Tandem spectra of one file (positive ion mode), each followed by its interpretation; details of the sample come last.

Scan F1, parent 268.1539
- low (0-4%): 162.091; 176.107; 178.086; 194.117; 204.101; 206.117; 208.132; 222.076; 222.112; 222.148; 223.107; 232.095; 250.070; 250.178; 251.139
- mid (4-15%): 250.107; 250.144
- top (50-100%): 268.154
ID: Precursor loses H2O to 250.144, CH2O2 to 222.148, C2H6O to 222.112, C2H4O2 to 208.132. Fragments: 250.144 C14H20NO3+, 222.148 C13H20NO2+, 222.112 C12H16NO3+, 208.132 C12H18NO2+, 204.101 C12H14NO2+, 194.117 C11H16NO2+. Ion formula C14H22NO4+; adduct and structure open. Eluted at 1.6 min.

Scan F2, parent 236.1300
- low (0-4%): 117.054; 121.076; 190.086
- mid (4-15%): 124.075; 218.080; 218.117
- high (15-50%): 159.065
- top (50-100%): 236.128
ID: C13H18NO3+; most likely C13H17NO3 as [M+H]+. No structure assigned. Eluted at 1.6 min.

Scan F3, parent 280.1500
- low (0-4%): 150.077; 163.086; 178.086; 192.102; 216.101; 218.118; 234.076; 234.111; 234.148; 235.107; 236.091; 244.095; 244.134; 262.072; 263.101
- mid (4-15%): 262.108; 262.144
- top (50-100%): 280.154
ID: Low-mass fragments fit 150.077 C6H8N5+. Formula: undetermined. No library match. Eluted at 1.6 min.

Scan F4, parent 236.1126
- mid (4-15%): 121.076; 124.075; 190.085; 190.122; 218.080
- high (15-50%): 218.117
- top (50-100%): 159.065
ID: Likely triacetin, CC(=O)OCC(COC(C)=O)OC(C)=O (C9H14O6, [M+NH4]+). Eluted at 1.7 min.
Candidates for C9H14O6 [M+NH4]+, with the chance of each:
- triacetin, CC(=O)OCC(COC(C)=O)OC(C)=O 0.80
- 1,1-diacetyloxypropan-2-yl acetate, CC(=O)OC(C)C(OC(C)=O)OC(C)=O 0.04
- something else 0.16

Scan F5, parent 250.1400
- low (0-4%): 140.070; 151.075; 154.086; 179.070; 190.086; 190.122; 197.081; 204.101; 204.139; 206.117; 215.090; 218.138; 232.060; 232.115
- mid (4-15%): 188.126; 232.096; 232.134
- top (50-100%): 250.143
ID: Low-mass fragments fit 154.086 C8H12NO2+, 140.070 C7H10NO2+. Formula: undetermined. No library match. Eluted at 1.7 min.

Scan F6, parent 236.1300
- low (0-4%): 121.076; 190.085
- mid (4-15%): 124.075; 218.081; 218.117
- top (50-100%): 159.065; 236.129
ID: C13H18NO3+; most likely C13H17NO3 as [M+H]+. No structure assigned. Eluted at 1.7 min.

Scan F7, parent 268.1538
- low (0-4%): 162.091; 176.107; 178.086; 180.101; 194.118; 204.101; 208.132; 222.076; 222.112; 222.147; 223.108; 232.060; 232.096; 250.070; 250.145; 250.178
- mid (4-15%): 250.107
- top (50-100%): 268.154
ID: Precursor loses CH2O2 to 222.147, C2H6O to 222.112, C2H4O2 to 208.132. Ion formula C14H22NO4+; adduct and structure open. Eluted at 1.7 min.

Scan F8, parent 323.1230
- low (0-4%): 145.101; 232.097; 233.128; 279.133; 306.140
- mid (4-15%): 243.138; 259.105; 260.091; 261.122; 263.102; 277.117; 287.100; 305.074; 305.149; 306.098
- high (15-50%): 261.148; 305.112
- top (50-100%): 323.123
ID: Precursor loses H2O to 305.112, CO2 to 279.133, CH2O2 to 277.117, C2H4O2 to 263.102. Ion formula C15H19N2O6+; adduct and structure open. Eluted at 1.7 min.

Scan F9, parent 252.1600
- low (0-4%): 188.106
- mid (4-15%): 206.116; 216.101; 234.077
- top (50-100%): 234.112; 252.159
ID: Ion formula probably C14H22NO3+. Eluted at 1.7 min.

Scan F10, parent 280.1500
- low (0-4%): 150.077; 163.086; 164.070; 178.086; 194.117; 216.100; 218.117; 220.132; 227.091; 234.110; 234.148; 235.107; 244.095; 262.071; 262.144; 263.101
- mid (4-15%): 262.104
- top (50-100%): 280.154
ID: Low-mass fragments fit 150.077 C6H8N5+. Formula: undetermined. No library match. Eluted at 1.7 min.

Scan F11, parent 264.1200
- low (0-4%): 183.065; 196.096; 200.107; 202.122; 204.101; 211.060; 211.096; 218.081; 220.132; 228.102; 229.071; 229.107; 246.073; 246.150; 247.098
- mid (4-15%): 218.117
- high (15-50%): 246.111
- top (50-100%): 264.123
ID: Assigned ions: 246.111 C14H16NO3+, 220.132 C13H18NO2+, 218.117 C13H16NO2+. C14H18NO4+; most likely C14H17NO4 as [M+H]+. No structure assigned. Eluted at 1.7 min.

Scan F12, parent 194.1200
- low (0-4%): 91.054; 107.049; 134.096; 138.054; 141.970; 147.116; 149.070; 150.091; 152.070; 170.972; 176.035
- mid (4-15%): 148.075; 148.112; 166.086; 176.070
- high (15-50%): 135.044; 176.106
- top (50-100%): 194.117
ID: C11H16NO2+; most likely C11H15NO2 as [M+H]+. No structure assigned. Eluted at 1.8 min.

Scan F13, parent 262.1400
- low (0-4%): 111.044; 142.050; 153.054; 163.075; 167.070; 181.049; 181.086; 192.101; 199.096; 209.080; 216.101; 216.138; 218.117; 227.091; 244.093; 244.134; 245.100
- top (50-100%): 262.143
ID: Low-mass fragments fit 167.070 C9H11O3+, 153.054 C8H9O3+, 142.050 C6H8NO3+, 111.044 C6H7O2+. Formula: undetermined. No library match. Eluted at 1.8 min.

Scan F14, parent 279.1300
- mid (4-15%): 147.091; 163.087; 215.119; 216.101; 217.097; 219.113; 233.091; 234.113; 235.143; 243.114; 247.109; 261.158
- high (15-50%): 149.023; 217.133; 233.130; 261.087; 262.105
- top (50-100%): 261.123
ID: Formula: undetermined. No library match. Eluted at 1.8 min.

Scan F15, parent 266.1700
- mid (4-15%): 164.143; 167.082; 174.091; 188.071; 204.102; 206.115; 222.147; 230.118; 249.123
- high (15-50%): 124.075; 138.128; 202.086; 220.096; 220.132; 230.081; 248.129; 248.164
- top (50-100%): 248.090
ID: Low-mass fragments fit 164.143 C11H18N+, 138.128 C9H16N+. Formula: undetermined. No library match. Eluted at 1.8 min.

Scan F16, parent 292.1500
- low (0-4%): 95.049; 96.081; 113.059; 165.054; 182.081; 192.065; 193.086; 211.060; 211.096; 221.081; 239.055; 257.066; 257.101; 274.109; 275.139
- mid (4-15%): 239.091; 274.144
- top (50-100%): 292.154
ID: Low-mass fragments fit 113.059 C6H9O2+, 96.081 C6H10N+, 95.049 C6H7O+. Formula: undetermined. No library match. Eluted at 1.8 min.

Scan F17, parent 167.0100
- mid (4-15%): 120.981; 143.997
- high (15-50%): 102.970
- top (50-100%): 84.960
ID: Reads as calcium adduct ion (CaC3H8N2O2Na+). Eluted at 1.8 min.

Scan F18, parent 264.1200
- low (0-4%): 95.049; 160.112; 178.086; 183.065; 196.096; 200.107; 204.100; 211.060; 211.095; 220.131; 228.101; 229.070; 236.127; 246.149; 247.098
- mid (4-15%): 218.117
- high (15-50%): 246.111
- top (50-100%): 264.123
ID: Precursor loses CO2 to 220.131. Ion formula probably C14H18NO4+. Eluted at 1.9 min.

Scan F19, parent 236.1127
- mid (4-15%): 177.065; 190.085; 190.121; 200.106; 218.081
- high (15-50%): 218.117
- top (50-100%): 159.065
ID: Likely triacetin, CC(=O)OCC(COC(C)=O)OC(C)=O (C9H14O6, [M+NH4]+). Eluted at 1.9 min.
Candidates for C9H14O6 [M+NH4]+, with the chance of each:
- triacetin, CC(=O)OCC(COC(C)=O)OC(C)=O 0.79
- 1,1-diacetyloxypropan-2-yl acetate, CC(=O)OC(C)C(OC(C)=O)OC(C)=O 0.04
- something else 0.17

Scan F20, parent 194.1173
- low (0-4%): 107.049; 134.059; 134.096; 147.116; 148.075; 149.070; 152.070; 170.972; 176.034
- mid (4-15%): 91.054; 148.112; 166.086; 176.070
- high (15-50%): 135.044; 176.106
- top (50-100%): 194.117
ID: Precursor loses H2O to 176.106, C2H4 to 166.086, CH2O2 to 148.112, C3H9N to 135.044. C11H16NO2+; most likely C11H15NO2 as [M+H]+. No structure assigned. Eluted at 1.9 min.

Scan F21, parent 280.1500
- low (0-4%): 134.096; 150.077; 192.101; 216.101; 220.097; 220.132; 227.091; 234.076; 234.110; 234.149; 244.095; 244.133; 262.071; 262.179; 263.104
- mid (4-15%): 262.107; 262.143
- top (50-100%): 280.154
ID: Low-mass fragments fit 150.077 C6H8N5+. Formula: undetermined. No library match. Eluted at 1.9 min.

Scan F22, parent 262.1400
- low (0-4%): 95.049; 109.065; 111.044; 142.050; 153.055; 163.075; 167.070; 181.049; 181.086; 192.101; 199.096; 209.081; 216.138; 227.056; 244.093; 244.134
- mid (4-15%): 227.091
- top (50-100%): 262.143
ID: Low-mass fragments fit 167.070 C9H11O3+, 142.050 C6H8NO3+, 111.044 C6H7O2+, 109.065 C7H9O+, 95.049 C6H7O+. Formula: undetermined. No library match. Eluted at 1.9 min.

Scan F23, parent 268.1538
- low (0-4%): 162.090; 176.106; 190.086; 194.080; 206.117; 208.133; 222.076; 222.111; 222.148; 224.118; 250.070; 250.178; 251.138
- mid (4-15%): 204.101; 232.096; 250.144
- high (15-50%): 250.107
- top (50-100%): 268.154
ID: Precursor loses H2O to 250.144, C2H6O to 222.111, C2H4O2 to 208.133. Fragment formulas: 250.144 C14H20NO3+, 204.101 C12H14NO2+. Ion formula C14H22NO4+; adduct and structure open. Eluted at 1.9 min.

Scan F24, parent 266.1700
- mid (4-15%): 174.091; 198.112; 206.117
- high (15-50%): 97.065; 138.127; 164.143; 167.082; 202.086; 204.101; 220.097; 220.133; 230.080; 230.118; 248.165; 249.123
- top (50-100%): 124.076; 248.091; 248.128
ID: Low-mass fragments fit 164.143 C11H18N+, 138.127 C9H16N+. Formula: undetermined. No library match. Eluted at 1.9 min.

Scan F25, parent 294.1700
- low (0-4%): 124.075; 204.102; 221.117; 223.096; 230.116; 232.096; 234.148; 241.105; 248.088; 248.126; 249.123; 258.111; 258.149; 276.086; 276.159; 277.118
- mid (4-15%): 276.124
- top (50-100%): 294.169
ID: Precursor loses H2O to 276.159, 2 H2O to 258.149, C2H4O2 to 234.148. Fragments: 276.159 C16H22NO3+, 221.117 C13H17O3+. Ion formula probably C16H24NO4+. Eluted at 1.9 min.
